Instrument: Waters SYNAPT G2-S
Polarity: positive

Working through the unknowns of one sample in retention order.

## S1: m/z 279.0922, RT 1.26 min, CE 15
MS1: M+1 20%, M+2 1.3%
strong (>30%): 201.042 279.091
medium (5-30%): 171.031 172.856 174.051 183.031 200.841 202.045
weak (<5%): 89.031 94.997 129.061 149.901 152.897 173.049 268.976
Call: [M+H]+ of C18H15OP, probably Triphenylphosphine oxide, O=P(c1ccccc1)(c1ccccc1)c1ccccc1. Much of the strong signal is not assigned to this ion.

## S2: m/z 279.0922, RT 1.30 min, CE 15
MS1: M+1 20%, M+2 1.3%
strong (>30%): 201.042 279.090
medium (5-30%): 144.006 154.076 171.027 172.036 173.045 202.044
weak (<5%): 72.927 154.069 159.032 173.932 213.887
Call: [M+H]+ of C18H15OP, probably Triphenylphosphine oxide, O=P(c1ccccc1)(c1ccccc1)c1ccccc1. Much of the strong signal is not assigned to this ion.

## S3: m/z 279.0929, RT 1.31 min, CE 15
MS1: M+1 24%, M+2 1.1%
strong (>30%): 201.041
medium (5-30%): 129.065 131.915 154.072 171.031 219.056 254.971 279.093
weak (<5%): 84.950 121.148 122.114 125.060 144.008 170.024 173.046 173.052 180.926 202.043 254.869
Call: [M+H]+ of C18H15OP; best candidate, uncertain: Triphenylphosphine oxide, O=P(c1ccccc1)(c1ccccc1)c1ccccc1. Much of the strong signal is not assigned to this ion.

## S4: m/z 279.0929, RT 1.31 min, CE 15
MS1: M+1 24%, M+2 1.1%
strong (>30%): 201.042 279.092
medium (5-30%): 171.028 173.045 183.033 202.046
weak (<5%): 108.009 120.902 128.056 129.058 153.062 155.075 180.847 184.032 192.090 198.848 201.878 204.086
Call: [M+H]+ of C18H15OP, probably Triphenylphosphine oxide, O=P(c1ccccc1)(c1ccccc1)c1ccccc1. Much of the strong signal is not assigned to this ion.

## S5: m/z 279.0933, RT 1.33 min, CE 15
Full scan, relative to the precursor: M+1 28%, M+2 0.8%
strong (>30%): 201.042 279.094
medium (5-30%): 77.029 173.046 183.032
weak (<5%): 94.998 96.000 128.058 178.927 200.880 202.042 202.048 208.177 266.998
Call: The ion is C18H16OP+. This scan alone may not settle the call. Much of the strong signal is not assigned to this ion.

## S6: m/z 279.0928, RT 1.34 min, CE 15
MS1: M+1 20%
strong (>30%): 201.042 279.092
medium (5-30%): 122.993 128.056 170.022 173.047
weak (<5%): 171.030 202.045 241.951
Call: [M+H]+ of C18H15OP; best candidate, uncertain: Triphenylphosphine oxide, O=P(c1ccccc1)(c1ccccc1)c1ccccc1. Much of the strong signal is not assigned to this ion.

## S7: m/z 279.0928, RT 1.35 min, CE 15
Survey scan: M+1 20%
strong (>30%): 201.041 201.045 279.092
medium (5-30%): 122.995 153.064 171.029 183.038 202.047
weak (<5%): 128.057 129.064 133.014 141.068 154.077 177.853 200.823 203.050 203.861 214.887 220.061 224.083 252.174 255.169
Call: Likely formula C18H15OP ([M+H]+, ion C18H16OP+).

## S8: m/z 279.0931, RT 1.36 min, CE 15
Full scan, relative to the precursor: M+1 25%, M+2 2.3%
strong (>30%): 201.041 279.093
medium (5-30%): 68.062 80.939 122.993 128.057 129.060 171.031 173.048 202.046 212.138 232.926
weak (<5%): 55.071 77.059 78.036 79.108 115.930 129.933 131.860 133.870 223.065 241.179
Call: [M+H]+ of C18H15OP; best candidate, uncertain: Triphenylphosphine oxide, O=P(c1ccccc1)(c1ccccc1)c1ccccc1. Much of the strong signal is not assigned to this ion.
